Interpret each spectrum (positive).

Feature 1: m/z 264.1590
• [99.0814,4] <C6H11O+>
• [120.0808,29] <C8H10N+>
• [143.9753,5]
• [148.0784,4]
• [166.0847,100] <C9H12NO2+ (loss of C6H10O)>
• [167.0885,15]
• [187.1488,4]
• [196.0389,6]
• [218.1537,14] <C14H20NO+ (loss of CH2O2)>
• [264.1586,35] <precursor>
[M+H]+ of C15H21NO3; best candidate, uncertain: Phe-C6:0, CCCCCC(=O)NC(Cc1ccccc1)C(=O)O. Likely class: Carboxylic acids and derivatives. Confidence 0.64. It comes off at 4.3 min.
Ranked candidates for C15H21NO3 [M+H]+: Phe-C6:0, CCCCCC(=O)NC(Cc1ccccc1)C(=O)O 0.64; 2-(4-methylpentanoylamino)-3-phenylpropanoic acid, CC(C)CCC(=O)NC(Cc1ccccc1)C(=O)O 0.07; something else 0.29

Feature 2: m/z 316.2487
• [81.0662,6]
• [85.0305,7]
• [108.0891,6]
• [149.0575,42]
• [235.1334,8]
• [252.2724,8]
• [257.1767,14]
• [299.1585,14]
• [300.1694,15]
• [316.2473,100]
Best ion formula, uncertain: C17H34NO4+. This scan alone may not settle the call. It comes off at 4.5 min.

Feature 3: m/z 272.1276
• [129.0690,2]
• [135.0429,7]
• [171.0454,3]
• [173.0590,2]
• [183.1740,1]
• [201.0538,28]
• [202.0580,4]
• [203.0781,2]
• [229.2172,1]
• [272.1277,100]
Ranked ion formulas (unconfirmed): C16H18NO3+ (score 0.85, explains 42%). If right, neutral C16H17NO3, [M+H]+. If C16H18NO3+: fragments: 201.0538 C12H9O3+, 173.0590 C11H9O2+, 135.0429 C8H7O2+, 129.0690 C10H9+. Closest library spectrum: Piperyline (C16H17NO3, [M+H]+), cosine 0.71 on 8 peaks; too weak to name it. It comes off at 4.5 min.

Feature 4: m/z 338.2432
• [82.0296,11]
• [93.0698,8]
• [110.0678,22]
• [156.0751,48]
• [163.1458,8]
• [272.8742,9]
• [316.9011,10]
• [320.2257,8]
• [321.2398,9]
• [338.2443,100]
The ion is C18H32N3O3+. It comes off at 4.5 min.

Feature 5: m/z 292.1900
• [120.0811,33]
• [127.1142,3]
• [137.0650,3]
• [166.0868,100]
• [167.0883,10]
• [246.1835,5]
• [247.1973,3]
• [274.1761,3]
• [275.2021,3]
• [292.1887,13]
Ranked ion formulas (unconfirmed): C17H26NO3+ (score 0.94, explains 46%). If right, neutral C17H25NO3, [M+H]+. If C17H26NO3+: fragments: 246.1835 C16H24NO+, 166.0868 C9H12NO2+, 120.0811 C8H10N+. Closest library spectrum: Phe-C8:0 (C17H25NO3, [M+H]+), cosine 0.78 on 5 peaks; too weak to name it. It comes off at 5.1 min.

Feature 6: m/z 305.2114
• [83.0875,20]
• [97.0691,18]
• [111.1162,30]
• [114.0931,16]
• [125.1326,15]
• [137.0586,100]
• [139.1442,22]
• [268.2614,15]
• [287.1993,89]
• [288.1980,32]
Ion C19H29O3+, likely [M+H]+ of C19H28O3; structure open. It comes off at 5.1 min.

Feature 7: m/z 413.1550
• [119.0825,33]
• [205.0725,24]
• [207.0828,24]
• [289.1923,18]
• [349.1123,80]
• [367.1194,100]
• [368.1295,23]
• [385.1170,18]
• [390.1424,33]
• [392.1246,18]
Unassigned. It comes off at 5.3 min.

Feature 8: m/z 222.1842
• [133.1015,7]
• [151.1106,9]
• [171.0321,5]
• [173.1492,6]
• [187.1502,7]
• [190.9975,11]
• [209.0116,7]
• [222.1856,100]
Best ion formula, uncertain: C14H24NO+. It comes off at 5.5 min.

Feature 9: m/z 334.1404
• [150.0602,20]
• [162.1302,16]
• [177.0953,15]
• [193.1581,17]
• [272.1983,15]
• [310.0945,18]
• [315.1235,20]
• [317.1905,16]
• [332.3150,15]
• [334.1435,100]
Best ion formula, uncertain: C19H21NNaO3+. This ion alone may not settle the call. It comes off at 5.5 min.

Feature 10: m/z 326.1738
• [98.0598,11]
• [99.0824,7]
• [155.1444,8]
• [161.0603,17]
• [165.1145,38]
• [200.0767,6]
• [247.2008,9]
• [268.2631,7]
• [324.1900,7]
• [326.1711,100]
Ranked ion formulas (unconfirmed): C20H24NO3+ (score 0.19, explains 29%). It comes off at 5.5 min.

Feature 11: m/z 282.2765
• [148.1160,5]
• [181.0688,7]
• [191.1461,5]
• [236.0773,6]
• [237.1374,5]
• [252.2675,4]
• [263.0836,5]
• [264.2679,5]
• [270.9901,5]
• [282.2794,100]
The ion is C18H36NO+. This scan alone may not settle the call. It comes off at 5.6 min.

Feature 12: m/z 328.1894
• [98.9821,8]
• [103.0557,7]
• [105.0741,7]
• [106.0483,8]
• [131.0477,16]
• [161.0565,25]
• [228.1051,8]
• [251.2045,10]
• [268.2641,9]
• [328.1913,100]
Best ion formula, uncertain: C20H26NO3+. It comes off at 5.7 min.

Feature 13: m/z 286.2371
• [86.0961,23]
• [87.0987,3]
• [109.0667,2]
• [132.1014,100]
• [133.1044,9]
• [155.1412,6]
• [240.2322,25] <C15H30NO+ (loss of CH2O2)>
• [241.2323,4]
• [268.2275,8] <C16H30NO2+ (loss of H2O)>
• [286.2376,55] <precursor>
Best ion formula, uncertain: C16H32NO3+. This ion alone may not settle the call. Confidence 0.73. It comes off at 5.7 min.

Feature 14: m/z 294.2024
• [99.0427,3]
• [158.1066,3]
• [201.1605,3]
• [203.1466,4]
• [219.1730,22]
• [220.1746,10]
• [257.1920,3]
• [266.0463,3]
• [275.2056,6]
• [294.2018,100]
Ion C15H29NNaO3+, likely [M+Na]+ of C15H29NO3; structure open. This scan alone may not settle the call. Confidence 0.72. It comes off at 5.8 min.
Ranked candidates for C15H29NO3 [M+Na]+: N-Dodecanoyl-N-methylglycine, CCCCCCCCCCCC(=O)N(C)CC(=O)O 0.35; something else 0.65

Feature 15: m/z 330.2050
• [85.0830,1]
• [98.0640,2]
• [118.0564,2]
• [135.0436,14] <C8H7O2+>
• [169.1024,2]
• [189.1147,2]
• [209.1655,2]
• [241.1255,1]
• [328.3333,2]
• [330.2055,100] <precursor>
Best ion formula, uncertain: C20H28NO3+. Confidence 0.74. It comes off at 5.8 min.

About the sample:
Source: Homo sapiens
Mass spectrometer: maXis
Preparation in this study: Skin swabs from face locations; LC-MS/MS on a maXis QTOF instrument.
Sample: treatment: Colgate facial cleanser; material: facial skin swab; time: day 14, 88 hours after use
Dataset: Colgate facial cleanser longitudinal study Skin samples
